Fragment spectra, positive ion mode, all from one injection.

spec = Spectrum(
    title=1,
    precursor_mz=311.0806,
    ms2={156.0765: (1.000, "C6H10N3O2+ (piece *Nc1cc(OC)nc(OC)n1)"), 108.0445: (0.344, "C6H6NO+"), 156.0118: (0.285, "C6H6NO2S+ (piece *S(=O)(=O)c1ccc(N)cc1)"), 92.0493: (0.207, "C6H6N+ (piece *c1ccc(N)cc1)"), 245.1029: (0.202, "C12H13N4O2+ (loss of H2O2S)"), 154.0605: (0.199, "C6H8N3O2+ (piece *Nc1cc(OC)nc(OC)n1)"), 173.0591: 0.196, 218.0229: (0.196, "C6H8N3O4S+ (piece *S(=O)(=O)Nc1cc(OC)nc(OC)n1)"), 311.0799: (0.171, "precursor"), 157.0793: 0.107, 127.0513: 0.104, 155.0675: 0.091, 141.0525: 0.072, 125.0571: 0.060, 99.0556: (0.057, "C4H7N2O+"), 109.0494: 0.057, 124.0504: (0.054, "C5H6N3O+"), 157.0488: (0.048, "C7H9O4+"), 140.0456: (0.046, "C5H6N3O2+"), 246.1052: 0.044, 271.0436: 0.042, 230.0775: 0.041}
)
[M+H]+ of C12H14N4O4S, probably Sulfadimethoxine, COc1cc(NS(=O)(=O)c2ccc(N)cc2)nc(OC)n1. Class: Benzene and substituted derivatives. Estimated probability 0.76. It comes off at 4.3 min.
Chance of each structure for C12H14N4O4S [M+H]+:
  Sulfadimethoxine, COc1cc(NS(=O)(=O)c2ccc(N)cc2)nc(OC)n1: 76%
  sulphamoprine, COc1cc(OC)nc(NS(=O)(=O)c2ccc(N)cc2)n1: 9%
  Sulfadoxine, COc1ncnc(NS(=O)(=O)c2ccc(N)cc2)c1OC: 5%
  not listed: 10%

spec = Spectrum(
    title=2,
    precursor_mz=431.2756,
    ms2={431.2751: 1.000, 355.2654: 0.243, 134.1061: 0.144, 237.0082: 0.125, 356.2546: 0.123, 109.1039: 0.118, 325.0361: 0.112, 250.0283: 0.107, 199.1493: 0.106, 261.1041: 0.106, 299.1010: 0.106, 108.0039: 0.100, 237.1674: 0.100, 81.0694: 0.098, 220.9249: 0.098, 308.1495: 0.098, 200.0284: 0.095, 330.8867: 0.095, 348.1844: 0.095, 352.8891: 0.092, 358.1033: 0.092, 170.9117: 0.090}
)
Ion formula probably C24H40NaO5+. A better scan would help confirm this. It comes off at 5.2 min.

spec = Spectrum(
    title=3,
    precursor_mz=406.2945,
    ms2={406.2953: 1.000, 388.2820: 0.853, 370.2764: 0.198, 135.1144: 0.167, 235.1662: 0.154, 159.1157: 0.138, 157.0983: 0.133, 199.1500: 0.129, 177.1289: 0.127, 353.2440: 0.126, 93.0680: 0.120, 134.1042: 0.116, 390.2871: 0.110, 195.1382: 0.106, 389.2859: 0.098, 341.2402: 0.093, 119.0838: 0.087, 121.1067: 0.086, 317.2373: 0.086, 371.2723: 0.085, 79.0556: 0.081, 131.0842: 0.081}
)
Ion formula probably C24H40NO4+. It comes off at 4.4 min.

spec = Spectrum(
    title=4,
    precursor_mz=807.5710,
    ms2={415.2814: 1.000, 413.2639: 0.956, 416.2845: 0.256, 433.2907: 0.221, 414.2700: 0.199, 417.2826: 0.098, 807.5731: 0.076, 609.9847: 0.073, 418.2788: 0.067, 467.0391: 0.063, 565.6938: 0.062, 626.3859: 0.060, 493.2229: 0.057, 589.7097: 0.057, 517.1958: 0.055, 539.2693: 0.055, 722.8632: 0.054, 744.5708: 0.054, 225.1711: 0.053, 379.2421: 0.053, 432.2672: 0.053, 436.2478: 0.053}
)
Ion formula probably C48H80NaO8+. It comes off at 6.3 min.

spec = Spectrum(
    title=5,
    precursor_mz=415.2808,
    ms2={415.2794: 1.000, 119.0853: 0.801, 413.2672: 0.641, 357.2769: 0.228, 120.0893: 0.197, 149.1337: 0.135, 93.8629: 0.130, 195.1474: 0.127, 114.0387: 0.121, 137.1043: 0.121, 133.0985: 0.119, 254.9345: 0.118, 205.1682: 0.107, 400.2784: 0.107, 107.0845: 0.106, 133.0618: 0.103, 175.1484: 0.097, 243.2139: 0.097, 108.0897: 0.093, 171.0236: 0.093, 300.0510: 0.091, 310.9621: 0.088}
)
Small ions: 119.0853 C9H11+. Formula: undetermined. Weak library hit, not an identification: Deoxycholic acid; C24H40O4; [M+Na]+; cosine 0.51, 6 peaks. It comes off at 6.3 min.

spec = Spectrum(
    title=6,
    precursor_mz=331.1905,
    ms2={159.0810: (1.000, "C11H11O+"), 313.1790: (0.749, "C20H25O3+ (loss of H2O)"), 145.0639: (0.437, "C10H9O+"), 203.1054: 0.366, 239.1443: (0.318, "C17H19O+ (loss of C3H8O3)"), 314.1850: 0.316, 160.0848: 0.297, 211.1103: 0.275, 252.1506: (0.245, "C18H20O+•"), 267.1741: (0.243, "C19H23O+ (loss of CH2O2 + H2O)"), 185.0971: 0.228, 197.0944: 0.217, 133.0644: (0.214, "C9H9O+"), 225.1272: (0.213, "C16H17O+"), 157.1010: (0.208, "C12H13+"), 285.1484: (0.201, "C18H21O3+ (loss of C2H6O)"), 224.1225: 0.193, 145.1004: (0.190, "C11H13+"), 268.1775: 0.168, 173.0956: (0.162, "C12H13O+"), 171.1190: 0.157, 181.1007: (0.136, "C14H13+")}
)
Likely 15-Hydroxy-7-oxodehydroabietic acid, CC(C)(O)c1ccc2c(c1)C(=O)CC1C(C)(C(=O)O)CCCC21C or a close isomer (C20H26O4, [M+H]+). Class: Prenol lipids. Estimated probability 0.72. It comes off at 5.2 min.
Chance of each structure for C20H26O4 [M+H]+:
  15-Hydroxy-7-oxodehydroabietic acid, CC(C)(O)c1ccc2c(c1)C(=O)CC1C(C)(C(=O)O)CCCC21C: 45%
  CC(CO)c1ccc2c(c1)C(=O)CC1C(C)(C(=O)O)CCCC21C (in silico): 3%
  not listed: 52%

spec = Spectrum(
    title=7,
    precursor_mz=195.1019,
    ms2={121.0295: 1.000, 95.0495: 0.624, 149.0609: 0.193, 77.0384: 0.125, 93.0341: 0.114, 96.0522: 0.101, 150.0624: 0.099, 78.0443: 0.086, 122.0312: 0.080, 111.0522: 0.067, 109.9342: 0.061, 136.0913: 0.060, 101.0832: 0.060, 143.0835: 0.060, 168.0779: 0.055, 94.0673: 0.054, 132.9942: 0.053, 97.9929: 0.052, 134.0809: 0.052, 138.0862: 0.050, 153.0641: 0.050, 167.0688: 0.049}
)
Ion C11H15O3+, likely [M+H]+ of C11H14O3; structure open. It comes off at 6.1 min.

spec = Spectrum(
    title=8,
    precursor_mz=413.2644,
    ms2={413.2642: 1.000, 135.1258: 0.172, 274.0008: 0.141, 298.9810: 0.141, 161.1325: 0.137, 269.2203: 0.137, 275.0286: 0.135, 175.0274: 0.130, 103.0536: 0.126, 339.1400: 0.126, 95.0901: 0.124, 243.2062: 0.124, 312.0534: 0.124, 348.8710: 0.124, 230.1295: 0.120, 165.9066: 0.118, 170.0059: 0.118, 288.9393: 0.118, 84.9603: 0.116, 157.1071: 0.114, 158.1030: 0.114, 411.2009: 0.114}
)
Ion formula probably C24H38NaO4+. A better scan would help confirm this. Much of the strong signal is not assigned to this ion. It comes off at 5.8 min.

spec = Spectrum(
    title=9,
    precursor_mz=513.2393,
    ms2={186.1113: 1.000, 268.1149: (0.920, "C11H19NNaO5+"), 172.0963: (0.527, "C8H14NO3+"), 101.0605: (0.120, "C5H9O2+"), 269.1169: 0.119, 208.0953: (0.115, "C9H15NNaO3+"), 187.1143: 0.081, 173.0996: 0.077, 87.0448: (0.057, "C4H7O2+"), 194.0783: (0.051, "C8H13NNaO3+"), 136.9203: 0.042, 86.0983: 0.041, 84.0463: 0.040, 79.0521: 0.039, 215.1913: 0.037, 303.9445: 0.036, 334.9240: 0.036, 436.8316: 0.036, 437.0934: 0.035, 387.2046: 0.034, 446.7477: 0.034, 195.0881: 0.033}
)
Ion formula probably C22H38N2NaO10+. Estimated probability 0.78. It comes off at 3.7 min.

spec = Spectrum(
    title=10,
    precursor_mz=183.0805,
    ms2={105.0337: (1.000, "C7H5O+ (loss of C6H6)"), 77.0390: (0.161, "C6H5+"), 101.9510: 0.148, 129.0301: 0.131, 152.0630: (0.130, "C12H8+•"), 106.0375: 0.117, 138.0303: 0.109, 147.0404: 0.085, 81.0355: 0.078, 173.9900: 0.078, 78.0418: 0.076, 115.9662: 0.073, 90.9030: 0.072, 126.9673: 0.071, 116.9694: 0.068, 100.9333: 0.066, 165.0703: (0.060, "C13H9+ (loss of H2O)"), 84.9585: 0.055, 116.0518: 0.055, 147.0103: 0.054, 161.9105: 0.050, 162.0117: 0.048}
)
Tentatively Benzophenone, O=C(c1ccccc1)c1ccccc1 (C13H10O, [M+H]+). Estimated probability 0.58. It comes off at 6.0 min.
Chance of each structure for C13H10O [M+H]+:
  Benzophenone, O=C(c1ccccc1)c1ccccc1: 58%
  Carlina oxide, C(#Cc1ccco1)Cc1ccccc1: 7%
  2-(3-phenylpropa-1,2-dienyl)furan, C(=Cc1ccccc1)=Cc1ccco1: 5%
  not listed: 30%

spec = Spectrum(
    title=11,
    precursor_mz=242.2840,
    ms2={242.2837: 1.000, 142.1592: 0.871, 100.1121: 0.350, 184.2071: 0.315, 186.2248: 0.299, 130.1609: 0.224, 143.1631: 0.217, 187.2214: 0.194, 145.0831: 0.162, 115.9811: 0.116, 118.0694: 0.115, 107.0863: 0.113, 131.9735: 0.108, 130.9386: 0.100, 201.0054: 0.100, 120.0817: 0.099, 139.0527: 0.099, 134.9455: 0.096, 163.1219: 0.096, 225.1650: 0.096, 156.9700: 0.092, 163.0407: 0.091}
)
Tentatively Tetrabutylammonium, CCCC[N+](CCCC)(CCCC)CCCC (C16H36N, [M]+). It comes off at 5.1 min.

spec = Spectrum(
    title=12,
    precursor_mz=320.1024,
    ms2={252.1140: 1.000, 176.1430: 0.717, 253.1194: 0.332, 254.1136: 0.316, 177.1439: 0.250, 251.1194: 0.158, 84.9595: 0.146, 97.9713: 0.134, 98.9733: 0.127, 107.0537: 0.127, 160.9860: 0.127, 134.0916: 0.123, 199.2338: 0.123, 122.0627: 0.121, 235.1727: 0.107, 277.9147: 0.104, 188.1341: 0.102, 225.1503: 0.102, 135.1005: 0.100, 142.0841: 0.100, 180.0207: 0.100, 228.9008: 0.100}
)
Ion formula probably C15H20ClNNaO3+. It comes off at 6.0 min.

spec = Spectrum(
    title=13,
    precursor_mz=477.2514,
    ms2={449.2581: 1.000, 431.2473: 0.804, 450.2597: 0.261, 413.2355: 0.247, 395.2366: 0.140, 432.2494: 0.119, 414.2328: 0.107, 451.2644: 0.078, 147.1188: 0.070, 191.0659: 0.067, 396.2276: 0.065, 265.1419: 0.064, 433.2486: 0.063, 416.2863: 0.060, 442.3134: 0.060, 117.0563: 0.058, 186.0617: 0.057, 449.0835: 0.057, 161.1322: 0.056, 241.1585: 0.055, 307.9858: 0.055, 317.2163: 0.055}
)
Precursor loses CO to 449.2581, CH2O2 to 431.2473, CH2O2 + H2O to 413.2355. Small ions: 161.1322 C12H17+. Formula: undetermined. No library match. It comes off at 5.7 min.

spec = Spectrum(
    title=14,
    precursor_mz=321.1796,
    ms2={150.0916: (1.000, "C9H12NO+"), 136.0762: (0.883, "C8H10NO+"), 108.0805: (0.787, "C7H10N+"), 168.1016: (0.689, "C9H14NO2+"), 233.1634: 0.417, 178.0860: (0.395, "C10H12NO2+"), 196.0968: (0.384, "C10H14NO3+"), 261.1606: (0.302, "C15H21N2O2+ (loss of C2H4O2)"), 126.0906: (0.256, "C7H12NO+"), 148.0755: (0.238, "C9H10NO+"), 137.0801: 0.233, 197.1003: 0.212, 179.0864: 0.164, 174.9957: 0.162, 145.0154: 0.144, 252.1157: (0.144, "C17H16O2+•"), 275.1722: 0.142, 150.0559: (0.127, "C8H8NO2+"), 151.0756: (0.122, "C9H11O2+"), 220.0953: 0.121, 200.1100: 0.116, 146.9065: 0.114}
)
Ion C17H25N2O4+, likely [M+H]+ of C17H24N2O4; structure open. Estimated probability 0.86. It comes off at 4.3 min.

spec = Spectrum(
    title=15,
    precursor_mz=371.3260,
    ms2={268.2634: (1.000, "C17H34NO+"), 269.2644: 0.139, 213.1641: 0.131, 145.1027: 0.121, 355.2602: 0.105, 143.0859: (0.103, "C11H11+"), 159.1175: (0.093, "C12H15+"), 247.9250: 0.093, 147.1171: (0.086, "C11H15+"), 161.1323: (0.083, "C12H17+"), 345.0863: 0.081, 353.9771: 0.073, 313.2031: 0.072, 320.7886: 0.068, 211.1550: 0.067, 290.9336: 0.067, 227.1818: 0.065, 124.0918: 0.064, 173.1297: 0.064, 296.9768: 0.064, 175.1537: 0.063, 313.9474: 0.063}
)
Ion formula probably C21H43N2O3+. Estimated probability 0.78. It comes off at 6.0 min.

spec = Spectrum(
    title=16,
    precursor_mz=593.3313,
    ms2={345.1805: (1.000, "C19H25N2O4+"), 468.2486: (0.895, "C26H34N3O5+"), 593.3310: (0.799, "precursor"), 470.2628: (0.380, "C26H36N3O5+"), 469.2510: 0.338, 344.1718: (0.154, "C19H24N2O4+•"), 166.0851: (0.152, "C7H10N4O+•"), 471.2646: 0.147, 346.1828: 0.134, 301.1548: (0.047, "C17H21N2O3+"), 472.2711: (0.044, "C27H38NO6+"), 591.3310: 0.041, 180.1061: 0.037, 327.1698: 0.036, 343.1625: 0.032}
)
Tentatively Urobilinogen, CCC1=C(C)C(Cc2[nH]c(Cc3[nH]c(CC4NC(=O)C(C)=C4CC)c(C)c3CCC(=O)O)c(CCC(=O)O)c2C)NC1=O (C33H44N4O6, [M+H]+). Class: Tetrapyrroles and derivatives. Estimated probability 0.58. It comes off at 4.4 min.
Chance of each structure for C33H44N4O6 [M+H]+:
  Urobilinogen, CCC1=C(C)C(Cc2[nH]c(Cc3[nH]c(CC4NC(=O)C(C)=C4CC)c(C)c3CCC(=O)O)c(CCC(=O)O)c2C)NC1=O: 58%
  CCC=C(C)C(Cc1[nH]c(C=C2N=C(CC3NC(=O)C(C)=C3CC)C(C)=C2CCC(=O)O)c(CCC(=O)O)c1C)NC=O: 4%
  CCC1=C(C)C(Cc2[nH]c(Cc3[nH]c(CC4NC(=O)C(CC)=C4C)c(C)c3CCC(=O)O)c(CCC(=O)O)c2C)NC1=O: 4%
  not listed: 34%

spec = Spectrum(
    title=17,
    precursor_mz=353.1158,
    ms2={128.0529: (1.000, "C6H10NS+"), 174.0572: 0.980, 160.0436: (0.824, "C6H10NO2S+"), 114.0369: (0.595, "C5H8NS+"), 217.0651: (0.572, "C8H13N2O3S+"), 263.1241: 0.328, 91.0527: 0.294, 220.0429: (0.286, "C11H10NO2S+"), 177.1021: (0.239, "C10H13N2O+"), 147.0290: (0.234, "C5H7O5+"), 129.0560: 0.204, 120.0811: (0.200, "C8H10N+"), 115.0190: 0.161, 173.0340: (0.160, "C9H5N2O2+"), 182.9990: (0.155, "C7H5NO3S+•"), 102.0396: 0.153, 313.9436: 0.153, 172.9974: 0.152, 171.0573: 0.145, 154.0289: 0.144, 136.0771: 0.134, 146.0637: (0.134, "C6H12NOS+")}
)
Ion formula probably C16H21N2O5S+. Estimated probability 0.68. It comes off at 3.8 min.
Chance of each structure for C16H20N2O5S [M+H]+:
  Benzylpenicilloic acid, CC1(C)SC(C(NC(=O)Cc2ccccc2)C(=O)O)NC1C(=O)O: 30%
  CC1(C)SC(C(C=O)NC(=O)C(O)c2ccccc2)NC1C(=O)O (in silico): 3%
  not listed: 67%

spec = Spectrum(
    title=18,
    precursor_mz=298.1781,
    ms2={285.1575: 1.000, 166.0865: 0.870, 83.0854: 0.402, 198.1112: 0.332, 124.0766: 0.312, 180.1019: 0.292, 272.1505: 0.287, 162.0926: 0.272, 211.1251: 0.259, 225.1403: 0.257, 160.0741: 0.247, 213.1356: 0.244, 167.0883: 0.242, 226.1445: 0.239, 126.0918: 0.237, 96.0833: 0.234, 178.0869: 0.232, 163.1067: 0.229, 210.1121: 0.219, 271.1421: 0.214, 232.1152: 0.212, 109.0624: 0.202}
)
Small ions: 126.0918 C7H12NO+, 83.0854 C6H11+. Formula: undetermined. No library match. It comes off at 4.4 min.

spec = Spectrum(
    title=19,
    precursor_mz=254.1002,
    ms2={87.0445: (1.000, "C4H7O2+"), 172.0964: (0.712, "C8H14NO3+ (loss of C2H3NaO2)"), 112.0766: (0.199, "C6H10NO+"), 158.9265: 0.117, 88.0487: 0.099, 149.1076: 0.092, 107.0515: 0.087, 140.9180: 0.074, 194.0872: 0.073, 124.9925: 0.072, 180.1272: 0.072, 110.0744: 0.070, 174.1027: 0.069, 190.9421: 0.067, 173.1001: 0.066, 147.0681: 0.065, 181.1025: 0.064, 103.0368: 0.063, 187.0175: 0.062, 124.1183: 0.060, 135.0891: 0.060, 185.9234: 0.060}
)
Ion formula probably C10H17NNaO5+. Another ion of the same compound would help confirm this. Estimated probability 0.85. It comes off at 3.1 min.

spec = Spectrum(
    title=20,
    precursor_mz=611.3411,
    ms2={468.2491: (1.000, "C26H34N3O5+"), 593.3337: (0.521, "C33H45N4O6+ (loss of H2O)"), 344.1719: (0.328, "C16H26NO7+"), 469.2553: 0.303, 594.3271: 0.217, 301.1505: (0.178, "C12H21N4O5+"), 343.1593: 0.160, 180.1012: (0.146, "C10H14NO2+"), 467.2365: 0.106, 470.2485: 0.106, 345.1757: 0.090, 424.1353: 0.083, 471.3280: 0.082, 337.9726: 0.078, 355.9920: 0.075, 389.7361: 0.072, 403.3508: 0.071, 521.0867: 0.071, 177.1167: 0.069, 437.5010: 0.069, 468.3181: 0.069, 491.8242: 0.069}
)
Ion formula probably C33H47N4O7+. This spectrum alone may not be enough to confirm it. Estimated probability 0.50. It comes off at 4.3 min.

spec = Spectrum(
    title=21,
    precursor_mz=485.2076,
    ms2={172.0970: (1.000, "C8H14NO3+"), 254.0996: (0.584, "C10H17NNaO5+"), 173.0999: 0.105, 194.0799: 0.088, 87.0444: (0.065, "C4H7O2+"), 255.1031: 0.055}
)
Ion formula probably C20H34N2NaO10+. Class: Carboxylic acids and derivatives. Estimated probability 0.89. It comes off at 3.2 min.

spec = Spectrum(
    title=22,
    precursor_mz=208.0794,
    ms2={208.0795: (1.000, "precursor"), 165.0239: (0.971, "C8H7NOS+•"), 178.0325: (0.661, "C9H8NOS+ (loss of C2H6)"), 193.0572: 0.206, 192.0478: (0.168, "C10H10NOS+ (loss of CH4)"), 166.0267: 0.119, 194.0619: 0.106, 136.0225: (0.086, "C7H6NS+ (loss of C4H8O)"), 137.0283: 0.082, 152.0177: 0.082, 179.0326: 0.076, 151.0091: 0.068, 165.9937: 0.062, 164.0211: 0.061, 84.9594: 0.057, 167.0250: 0.057, 124.0940: 0.052, 175.1325: 0.050, 182.9777: 0.049, 150.0326: 0.049, 164.1164: 0.049, 113.0347: 0.048}
)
Ion C11H14NOS+, likely [M+H]+ of C11H13NOS; structure open. A better scan would help confirm this. Estimated probability 0.75. It comes off at 5.5 min.

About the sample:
Organism: Rattus norvegicus
Acquired on: maXis
Material: feces
Method: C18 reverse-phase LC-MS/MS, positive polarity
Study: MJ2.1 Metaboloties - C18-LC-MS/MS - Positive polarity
